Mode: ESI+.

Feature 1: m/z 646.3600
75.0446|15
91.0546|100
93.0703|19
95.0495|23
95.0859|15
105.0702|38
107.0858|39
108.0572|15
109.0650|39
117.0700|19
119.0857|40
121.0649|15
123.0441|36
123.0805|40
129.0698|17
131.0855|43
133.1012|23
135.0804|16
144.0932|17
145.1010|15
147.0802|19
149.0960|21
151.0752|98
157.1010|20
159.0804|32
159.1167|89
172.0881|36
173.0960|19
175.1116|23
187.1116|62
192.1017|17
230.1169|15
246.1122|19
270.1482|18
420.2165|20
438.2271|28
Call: Tentative composition C35H52NO10+. RT 9.4 min.
Peak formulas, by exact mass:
  m/z 75.0446 C3H7O2+
  m/z 91.0546 C7H7+
  m/z 93.0703 C7H9+
  m/z 95.0495 C6H7O+
  m/z 95.0859 C7H11+
  m/z 105.0702 C8H9+
  m/z 107.0858 C8H11+
  m/z 108.0572 C7H8O+•
  m/z 109.0650 C7H9O+
  m/z 117.0700 C9H9+
  m/z 119.0857 C9H11+
  m/z 121.0649 C8H9O+
  m/z 123.0441 C7H7O2+
  m/z 123.0805 C8H11O+
  m/z 129.0698 C10H9+
  m/z 131.0855 C10H11+
  m/z 133.1012 C10H13+
  m/z 135.0804 C9H11O+
  m/z 144.0932 C11H12+•
  m/z 145.1010 C11H13+
  m/z 147.0802 C10H11O+
  m/z 149.0960 C10H13O+
  m/z 151.0752 C9H11O2+
  m/z 157.1010 C12H13+
  m/z 159.0804 C11H11O+
  m/z 159.1167 C12H15+
  m/z 172.0881 C12H12O+•
  m/z 173.0960 C12H13O+
  m/z 175.1116 C12H15O+
  m/z 187.1116 C13H15O+
  m/z 192.1017 C11H14NO2+
  m/z 246.1122 C14H16NO3+
  m/z 420.2165 C23H32O7+•
  m/z 438.2271 C26H32NO5+

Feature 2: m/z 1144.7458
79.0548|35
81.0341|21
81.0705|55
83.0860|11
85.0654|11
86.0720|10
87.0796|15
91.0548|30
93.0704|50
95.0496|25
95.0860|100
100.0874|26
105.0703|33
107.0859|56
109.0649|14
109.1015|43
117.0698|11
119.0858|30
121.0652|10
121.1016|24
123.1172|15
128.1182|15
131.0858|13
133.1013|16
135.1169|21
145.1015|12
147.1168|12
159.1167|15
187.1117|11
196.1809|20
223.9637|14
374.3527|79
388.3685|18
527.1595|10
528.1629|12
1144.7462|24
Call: Tentatively CNC(=N)NCCCCCC=C(C)CC(C)C1OC(=O)C(C)C(O)C=CC(C)C(O)CC(O)C(C)C(O)CCC(C)C(O)CC2(O)OC(CC(OC(=O)CC(=O)OC)CC(O)CC(O)C(C)C(O)C(C)=CCCC1C)CC(O)C2O or a related isomer (C59H105N3O18, [M+H]+). RT 9.5 min.
Possible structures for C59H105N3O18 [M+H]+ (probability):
  CNC(=N)NCCCCCC=C(C)CC(C)C1OC(=O)C(C)C(O)C=CC(C)C(O)CC(O)C(C)C(O)CCC(C)C(O)CC2(O)OC(CC(OC(=O)CC(=O)OC)CC(O)CC(O)C(C)C(O)C(C)=CCCC1C)CC(O)C2O 0.18
  Methyl guanidylfungin A, CNC(=N)NCCCCCC=C(C)CC(C)C1OC(=O)C(C)C(O)C=CC(C)C(O)CC(O)C(C)C(O)CCC(C)C(O)CC2(OC)OC(CC(OC(=O)CC(=O)O)CC(O)CC(O)C(C)C(O)C(C)=CCCC1C)CC(O)C2O 0.06
  not listed 0.76
Peak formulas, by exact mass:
  m/z 79.0548 C6H7+
  m/z 81.0341 C5H5O+
  m/z 81.0705 C6H9+
  m/z 83.0860 C6H11+
  m/z 85.0654 C5H9O+
  m/z 86.0720 C3H8N3+
  m/z 91.0548 C7H7+
  m/z 93.0704 C7H9+
  m/z 95.0496 C6H7O+
  m/z 95.0860 C7H11+
  m/z 100.0874 C4H10N3+
  m/z 105.0703 C8H9+
  m/z 107.0859 C8H11+
  m/z 109.0649 C7H9O+
  m/z 109.1015 C8H13+
  m/z 117.0698 C9H9+
  m/z 119.0858 C9H11+
  m/z 121.0652 C8H9O+
  m/z 121.1016 C9H13+
  m/z 123.1172 C9H15+
  m/z 128.1182 C6H14N3+
  m/z 131.0858 C10H11+
  m/z 133.1013 C10H13+
  m/z 135.1169 C10H15+
  m/z 145.1015 C11H13+
  m/z 147.1168 C11H15+
  m/z 159.1167 C12H15+
  m/z 187.1117 C13H15O+
  m/z 196.1809 C11H22N3+
  m/z 374.3527 C24H44N3+
  m/z 388.3685 C25H46N3+
  m/z 1144.7462 C59H106N3O18+ (precursor)

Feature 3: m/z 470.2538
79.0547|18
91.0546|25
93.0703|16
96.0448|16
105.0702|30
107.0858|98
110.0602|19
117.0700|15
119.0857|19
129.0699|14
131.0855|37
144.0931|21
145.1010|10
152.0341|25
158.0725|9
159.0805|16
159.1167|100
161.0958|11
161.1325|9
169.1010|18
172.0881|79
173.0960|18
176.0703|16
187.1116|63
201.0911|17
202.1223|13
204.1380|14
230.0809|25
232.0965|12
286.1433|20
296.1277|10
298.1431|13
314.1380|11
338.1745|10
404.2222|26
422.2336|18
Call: Tentative composition C27H36NO6+. RT 9.5 min.
Peak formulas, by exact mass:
  m/z 79.0547 C6H7+
  m/z 91.0546 C7H7+
  m/z 93.0703 C7H9+
  m/z 96.0448 C5H6NO+
  m/z 105.0702 C8H9+
  m/z 107.0858 C8H11+
  m/z 110.0602 C6H8NO+
  m/z 117.0700 C9H9+
  m/z 119.0857 C9H11+
  m/z 129.0699 C10H9+
  m/z 131.0855 C10H11+
  m/z 144.0931 C11H12+•
  m/z 145.1010 C11H13+
  m/z 152.0341 C7H6NO3+
  m/z 159.0805 C11H11O+
  m/z 159.1167 C12H15+
  m/z 161.0958 C11H13O+
  m/z 161.1325 C12H17+
  m/z 169.1010 C13H13+
  m/z 172.0881 C12H12O+•
  m/z 173.0960 C12H13O+
  m/z 176.0703 C10H10NO2+
  m/z 187.1116 C13H15O+
  m/z 201.0911 C13H13O2+
  m/z 202.1223 C13H16NO+
  m/z 204.1380 C13H18NO+
  m/z 230.0809 C13H12NO3+
  m/z 232.0965 C13H14NO3+
  m/z 296.1277 C18H18NO3+ (C9H18O3 lost)
  m/z 404.2222 C26H30NO3+ (CH6O3 lost)
  m/z 422.2336 C26H32NO4+ (CH4O2 lost)

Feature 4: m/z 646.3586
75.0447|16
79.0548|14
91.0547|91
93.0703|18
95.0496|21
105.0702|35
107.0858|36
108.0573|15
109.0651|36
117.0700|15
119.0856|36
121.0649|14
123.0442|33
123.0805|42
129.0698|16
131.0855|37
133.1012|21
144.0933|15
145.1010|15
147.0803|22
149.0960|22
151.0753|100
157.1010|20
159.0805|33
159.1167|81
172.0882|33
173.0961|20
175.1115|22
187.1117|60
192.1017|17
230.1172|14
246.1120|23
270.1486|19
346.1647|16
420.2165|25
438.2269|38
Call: Tentative composition C35H52NO10+. RT 9.5 min.
Peak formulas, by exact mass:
  m/z 75.0447 C3H7O2+
  m/z 79.0548 C6H7+
  m/z 91.0547 C7H7+
  m/z 93.0703 C7H9+
  m/z 95.0496 C6H7O+
  m/z 105.0702 C8H9+
  m/z 107.0858 C8H11+
  m/z 108.0573 C7H8O+•
  m/z 109.0651 C7H9O+
  m/z 117.0700 C9H9+
  m/z 119.0856 C9H11+
  m/z 121.0649 C8H9O+
  m/z 123.0442 C7H7O2+
  m/z 123.0805 C8H11O+
  m/z 129.0698 C10H9+
  m/z 131.0855 C10H11+
  m/z 133.1012 C10H13+
  m/z 144.0933 C11H12+•
  m/z 145.1010 C11H13+
  m/z 147.0803 C10H11O+
  m/z 149.0960 C10H13O+
  m/z 151.0753 C9H11O2+
  m/z 157.1010 C12H13+
  m/z 159.0805 C11H11O+
  m/z 159.1167 C12H15+
  m/z 172.0882 C12H12O+•
  m/z 173.0961 C12H13O+
  m/z 175.1115 C12H15O+
  m/z 187.1117 C13H15O+
  m/z 192.1017 C11H14NO2+
  m/z 230.1172 C14H16NO2+
  m/z 246.1120 C14H16NO3+
  m/z 270.1486 C17H20NO2+
  m/z 346.1647 C19H24NO5+
  m/z 420.2165 C23H32O7+•
  m/z 438.2269 C26H32NO5+

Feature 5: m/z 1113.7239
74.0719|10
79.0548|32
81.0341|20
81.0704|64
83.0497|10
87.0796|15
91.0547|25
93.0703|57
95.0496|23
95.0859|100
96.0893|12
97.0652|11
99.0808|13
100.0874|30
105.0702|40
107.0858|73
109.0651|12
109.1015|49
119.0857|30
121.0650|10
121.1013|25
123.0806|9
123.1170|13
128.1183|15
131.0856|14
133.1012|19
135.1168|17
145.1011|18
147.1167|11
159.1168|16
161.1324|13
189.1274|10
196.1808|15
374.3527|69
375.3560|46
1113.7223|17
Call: Tentative composition C58H102N3O17+. The selected precursor is its M+1 isotope peak. RT 9.5 min.

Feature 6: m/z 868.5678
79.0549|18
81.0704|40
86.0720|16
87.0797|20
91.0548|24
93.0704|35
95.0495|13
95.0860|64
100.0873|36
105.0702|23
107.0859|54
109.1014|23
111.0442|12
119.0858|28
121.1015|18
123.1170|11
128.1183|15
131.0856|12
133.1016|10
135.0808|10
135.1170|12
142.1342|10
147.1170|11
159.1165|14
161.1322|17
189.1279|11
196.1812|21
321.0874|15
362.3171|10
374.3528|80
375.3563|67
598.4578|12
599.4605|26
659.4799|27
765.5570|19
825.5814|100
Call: Fragments with one fitting formula: 147.1170 C11H15+, 142.1342 C7H16N3+, 135.1170 C10H15+, 135.0808 C9H11O+, 133.1016 C10H13+, 131.0856 C10H11+, 128.1183 C6H14N3+, 123.1170 C9H15+, 121.1015 C9H13+, 119.0858 C9H11+, 111.0442 C6H7O2+, 109.1014 C8H13+, 107.0859 C8H11+, 105.0702 C8H9+, 100.0873 C4H10N3+, 95.0860 C7H11+, 95.0495 C6H7O+, 93.0704 C7H9+, 91.0548 C7H7+, 81.0704 C6H9+, 79.0549 C6H7+. Often a marker: 91.0548 (benzyl or tropylium); isomers are possible. No confident formula. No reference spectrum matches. RT 9.5 min.

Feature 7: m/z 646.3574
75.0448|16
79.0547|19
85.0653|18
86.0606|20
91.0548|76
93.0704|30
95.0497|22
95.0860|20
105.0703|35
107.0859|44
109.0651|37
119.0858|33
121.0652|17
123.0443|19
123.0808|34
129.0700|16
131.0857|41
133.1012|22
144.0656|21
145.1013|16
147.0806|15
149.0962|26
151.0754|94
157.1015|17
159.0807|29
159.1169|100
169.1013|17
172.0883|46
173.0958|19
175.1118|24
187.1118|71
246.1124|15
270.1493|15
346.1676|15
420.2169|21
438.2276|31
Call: Tentative composition C35H52NO10+. RT 9.5 min.
Peak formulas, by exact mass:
  m/z 75.0448 C3H7O2+
  m/z 79.0547 C6H7+
  m/z 85.0653 C5H9O+
  m/z 86.0606 C4H8NO+
  m/z 91.0548 C7H7+
  m/z 93.0704 C7H9+
  m/z 95.0497 C6H7O+
  m/z 95.0860 C7H11+
  m/z 105.0703 C8H9+
  m/z 107.0859 C8H11+
  m/z 109.0651 C7H9O+
  m/z 119.0858 C9H11+
  m/z 121.0652 C8H9O+
  m/z 123.0443 C7H7O2+
  m/z 123.0808 C8H11O+
  m/z 129.0700 C10H9+
  m/z 131.0857 C10H11+
  m/z 133.1012 C10H13+
  m/z 144.0656 C6H10NO3+
  m/z 145.1013 C11H13+
  m/z 147.0806 C10H11O+
  m/z 149.0962 C10H13O+
  m/z 151.0754 C9H11O2+
  m/z 157.1015 C12H13+
  m/z 159.0807 C11H11O+
  m/z 159.1169 C12H15+
  m/z 169.1013 C13H13+
  m/z 172.0883 C12H12O+•
  m/z 173.0958 C12H13O+
  m/z 175.1118 C12H15O+
  m/z 187.1118 C13H15O+
  m/z 246.1124 C14H16NO3+
  m/z 270.1493 C17H20NO2+
  m/z 438.2276 C26H32NO5+

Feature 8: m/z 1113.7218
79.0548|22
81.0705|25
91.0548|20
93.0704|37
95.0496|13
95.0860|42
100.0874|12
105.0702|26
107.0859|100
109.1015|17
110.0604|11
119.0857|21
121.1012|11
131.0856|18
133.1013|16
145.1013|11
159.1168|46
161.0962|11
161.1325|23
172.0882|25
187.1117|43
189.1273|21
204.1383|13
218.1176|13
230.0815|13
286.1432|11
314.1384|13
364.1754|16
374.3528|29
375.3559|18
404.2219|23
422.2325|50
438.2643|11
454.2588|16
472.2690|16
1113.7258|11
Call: Tentative composition C58H102N3O17+. The selected precursor is its M+1 isotope peak. RT 9.5 min.

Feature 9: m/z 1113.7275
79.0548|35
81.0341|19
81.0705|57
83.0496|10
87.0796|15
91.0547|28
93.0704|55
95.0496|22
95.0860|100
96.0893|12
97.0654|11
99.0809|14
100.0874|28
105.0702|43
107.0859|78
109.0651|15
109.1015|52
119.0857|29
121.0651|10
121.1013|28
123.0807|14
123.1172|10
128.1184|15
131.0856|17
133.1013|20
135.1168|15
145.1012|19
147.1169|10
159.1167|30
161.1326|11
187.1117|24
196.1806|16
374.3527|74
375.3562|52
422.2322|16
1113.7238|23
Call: Ion C58H102N3O17+, likely [M+H-H2O]+ of C58H103N3O18; structure open. The selected precursor is its M+1 isotope peak. RT 9.5 min.

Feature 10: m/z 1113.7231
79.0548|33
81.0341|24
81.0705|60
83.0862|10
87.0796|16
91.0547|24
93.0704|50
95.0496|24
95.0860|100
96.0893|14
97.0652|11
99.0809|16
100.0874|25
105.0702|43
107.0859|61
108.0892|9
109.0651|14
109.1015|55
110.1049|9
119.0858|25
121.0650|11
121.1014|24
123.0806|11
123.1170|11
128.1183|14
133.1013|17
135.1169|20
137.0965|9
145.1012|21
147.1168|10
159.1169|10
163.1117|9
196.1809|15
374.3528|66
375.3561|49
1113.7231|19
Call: Tentative composition C58H102N3O17+. The selected precursor is its M+1 isotope peak. RT 9.6 min.

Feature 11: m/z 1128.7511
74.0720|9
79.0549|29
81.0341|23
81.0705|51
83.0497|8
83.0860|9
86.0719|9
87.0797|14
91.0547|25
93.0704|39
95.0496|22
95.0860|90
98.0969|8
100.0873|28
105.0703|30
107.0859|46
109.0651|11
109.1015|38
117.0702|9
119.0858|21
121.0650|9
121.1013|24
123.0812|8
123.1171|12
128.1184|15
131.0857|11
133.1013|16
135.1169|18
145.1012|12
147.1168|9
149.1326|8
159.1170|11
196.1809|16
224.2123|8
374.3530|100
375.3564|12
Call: Fragments with one fitting formula: 159.1170 C12H15+, 149.1326 C11H17+, 147.1168 C11H15+, 145.1012 C11H13+, 135.1169 C10H15+, 133.1013 C10H13+, 131.0857 C10H11+, 128.1184 C6H14N3+, 123.1171 C9H15+, 123.0812 C8H11O+, 121.1013 C9H13+, 121.0650 C8H9O+, 119.0858 C9H11+, 117.0702 C9H9+, 109.1015 C8H13+, 109.0651 C7H9O+, 107.0859 C8H11+, 105.0703 C8H9+, 100.0873 C4H10N3+, 98.0969 C6H12N+, 95.0860 C7H11+, 95.0496 C6H7O+, 93.0704 C7H9+, 91.0547 C7H7+, 86.0719 C3H8N3+, 83.0860 C6H11+, 83.0497 C5H7O+, 81.0705 C6H9+, 81.0341 C5H5O+, 79.0549 C6H7+, 74.0720 C2H8N3+. Often a marker: 91.0547 (benzyl or tropylium); isomers are possible. No confident formula. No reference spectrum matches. RT 9.6 min.

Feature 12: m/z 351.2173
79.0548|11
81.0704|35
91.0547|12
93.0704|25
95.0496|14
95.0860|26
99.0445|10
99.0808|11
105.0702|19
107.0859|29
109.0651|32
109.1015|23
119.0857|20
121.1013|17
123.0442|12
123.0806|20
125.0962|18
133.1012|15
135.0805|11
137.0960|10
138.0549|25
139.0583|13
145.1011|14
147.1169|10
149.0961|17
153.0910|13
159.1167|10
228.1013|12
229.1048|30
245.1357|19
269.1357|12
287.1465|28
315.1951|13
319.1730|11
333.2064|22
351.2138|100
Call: Losses from the precursor: H2O to 333.2064. Fragments with one fitting formula: 159.1167 C12H15+, 149.0961 C10H13O+, 147.1169 C11H15+, 145.1011 C11H13+, 138.0549 C7H8NO2+, 137.0960 C9H13O+, 135.0805 C9H11O+, 133.1012 C10H13+, 125.0962 C8H13O+, 123.0806 C8H11O+, 123.0442 C7H7O2+, 121.1013 C9H13+, 119.0857 C9H11+, 109.1015 C8H13+, 109.0651 C7H9O+, 107.0859 C8H11+, 105.0702 C8H9+, 99.0808 C6H11O+, 99.0445 C5H7O2+, 95.0860 C7H11+, 95.0496 C6H7O+, 93.0704 C7H9+, 91.0547 C7H7+, 81.0704 C6H9+, 79.0548 C6H7+. Often a marker: 91.0547 (benzyl or tropylium); isomers are possible. No confident formula. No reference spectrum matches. RT 9.6 min.

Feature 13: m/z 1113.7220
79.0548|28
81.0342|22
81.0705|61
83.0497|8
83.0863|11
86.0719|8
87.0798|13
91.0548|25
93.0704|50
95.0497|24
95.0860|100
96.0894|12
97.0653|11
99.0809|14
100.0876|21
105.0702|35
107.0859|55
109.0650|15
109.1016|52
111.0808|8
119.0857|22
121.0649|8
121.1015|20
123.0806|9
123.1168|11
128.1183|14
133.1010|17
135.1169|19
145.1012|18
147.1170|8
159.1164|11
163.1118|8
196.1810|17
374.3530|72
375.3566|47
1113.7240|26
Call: Ion C58H102N3O17+, likely [M+H-H2O]+ of C58H103N3O18; structure open. The selected precursor is its M+1 isotope peak. RT 9.6 min.

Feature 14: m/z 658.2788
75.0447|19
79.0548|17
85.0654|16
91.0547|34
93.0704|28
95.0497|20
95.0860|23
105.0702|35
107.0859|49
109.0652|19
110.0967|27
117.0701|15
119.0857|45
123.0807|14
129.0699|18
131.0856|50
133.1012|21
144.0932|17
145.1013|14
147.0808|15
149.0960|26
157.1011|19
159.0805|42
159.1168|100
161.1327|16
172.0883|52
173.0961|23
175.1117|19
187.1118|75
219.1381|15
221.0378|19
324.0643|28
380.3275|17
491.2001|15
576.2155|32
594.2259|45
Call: Fragments with one fitting formula: 161.1327 C12H17+, 159.1168 C12H15+, 157.1011 C12H13+, 149.0960 C10H13O+, 145.1013 C11H13+, 133.1012 C10H13+, 131.0856 C10H11+, 129.0699 C10H9+, 123.0807 C8H11O+, 119.0857 C9H11+, 117.0701 C9H9+, 110.0967 C7H12N+, 109.0652 C7H9O+, 107.0859 C8H11+, 105.0702 C8H9+, 95.0860 C7H11+, 95.0497 C6H7O+, 93.0704 C7H9+, 91.0547 C7H7+, 85.0654 C5H9O+, 79.0548 C6H7+, 75.0447 C3H7O2+. Often a marker: 91.0547 (benzyl or tropylium); isomers are possible. Formula candidates: C41H40NO7+ (94% of fragment height). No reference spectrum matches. RT 9.7 min.

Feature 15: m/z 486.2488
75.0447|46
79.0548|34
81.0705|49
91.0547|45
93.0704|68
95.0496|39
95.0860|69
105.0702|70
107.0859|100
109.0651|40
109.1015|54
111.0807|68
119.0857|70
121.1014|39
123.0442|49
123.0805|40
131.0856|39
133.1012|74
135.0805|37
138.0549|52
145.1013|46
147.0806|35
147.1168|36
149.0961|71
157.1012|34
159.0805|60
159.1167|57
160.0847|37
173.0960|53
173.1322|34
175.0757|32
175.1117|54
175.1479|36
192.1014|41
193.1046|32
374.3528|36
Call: Ion C27H36NO7+, likely [M+H]+ of C27H35NO7; structure open. RT 9.7 min.
Peak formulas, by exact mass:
  m/z 75.0447 C3H7O2+
  m/z 79.0548 C6H7+
  m/z 81.0705 C6H9+
  m/z 91.0547 C7H7+
  m/z 93.0704 C7H9+
  m/z 95.0496 C6H7O+
  m/z 95.0860 C7H11+
  m/z 105.0702 C8H9+
  m/z 107.0859 C8H11+
  m/z 109.0651 C7H9O+
  m/z 109.1015 C8H13+
  m/z 111.0807 C7H11O+
  m/z 119.0857 C9H11+
  m/z 121.1014 C9H13+
  m/z 123.0442 C7H7O2+
  m/z 123.0805 C8H11O+
  m/z 131.0856 C10H11+
  m/z 133.1012 C10H13+
  m/z 135.0805 C9H11O+
  m/z 138.0549 C7H8NO2+
  m/z 145.1013 C11H13+
  m/z 147.0806 C10H11O+
  m/z 147.1168 C11H15+
  m/z 149.0961 C10H13O+
  m/z 157.1012 C12H13+
  m/z 159.0805 C11H11O+
  m/z 159.1167 C12H15+
  m/z 173.0960 C12H13O+
  m/z 173.1322 C13H17+
  m/z 175.0757 C11H11O2+
  m/z 175.1117 C12H15O+
  m/z 175.1479 C13H19+
  m/z 192.1014 C11H14NO2+

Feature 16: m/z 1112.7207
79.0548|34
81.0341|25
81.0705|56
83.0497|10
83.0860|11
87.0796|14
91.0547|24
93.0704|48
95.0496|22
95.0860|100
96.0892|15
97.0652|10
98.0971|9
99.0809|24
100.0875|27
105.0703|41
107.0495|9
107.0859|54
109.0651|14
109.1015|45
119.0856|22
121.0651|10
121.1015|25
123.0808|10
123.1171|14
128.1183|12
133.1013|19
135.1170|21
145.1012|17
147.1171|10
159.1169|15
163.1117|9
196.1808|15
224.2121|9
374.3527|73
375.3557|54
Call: Tentatively CNC(=N)NCCCCCC=C(C)CC(C)C1OC(=O)C(C)C(O)C=CC(C)C(O)CC(O)C(C)C(O)CCC(C)C(O)CC2(O)OC(CC(O)CC(OC(=O)CC(=O)O)CC(O)C(C)C(O)C(C)=CCCC1C)CC(O)C2O or a related isomer (C58H103N3O18, [M+H-H2O]+). Likely class: Macrolides and analogues. RT 9.7 min.
Peak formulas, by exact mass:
  m/z 79.0548 C6H7+
  m/z 81.0341 C5H5O+
  m/z 81.0705 C6H9+
  m/z 83.0497 C5H7O+
  m/z 83.0860 C6H11+
  m/z 91.0547 C7H7+
  m/z 93.0704 C7H9+
  m/z 95.0496 C6H7O+
  m/z 95.0860 C7H11+
  m/z 97.0652 C6H9O+
  m/z 98.0971 C6H12N+
  m/z 99.0809 C6H11O+
  m/z 100.0875 C4H10N3+
  m/z 105.0703 C8H9+
  m/z 107.0495 C7H7O+
  m/z 107.0859 C8H11+
  m/z 109.0651 C7H9O+
  m/z 109.1015 C8H13+
  m/z 119.0856 C9H11+
  m/z 121.0651 C8H9O+
  m/z 121.1015 C9H13+
  m/z 123.0808 C8H11O+
  m/z 123.1171 C9H15+
  m/z 128.1183 C6H14N3+
  m/z 133.1013 C10H13+
  m/z 135.1170 C10H15+
  m/z 145.1012 C11H13+
  m/z 147.1171 C11H15+
  m/z 159.1169 C12H15+
  m/z 163.1117 C11H15O+
  m/z 196.1808 C11H22N3+
  m/z 224.2121 C13H26N3+
  m/z 374.3527 C24H44N3+

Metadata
Sample origin: Streptomyces sp. 11-1-2
Mass spectrometer: Q Exactive
Run details: genotype: wild type; material: agar culture ethyl acetate extract; time: 14 days; strain: 11-1-2; medium: modified maltose-yeast extract-malt extract agar
Project: Metabolomics of plant pathogen Streptomyces sp. 11-1-2
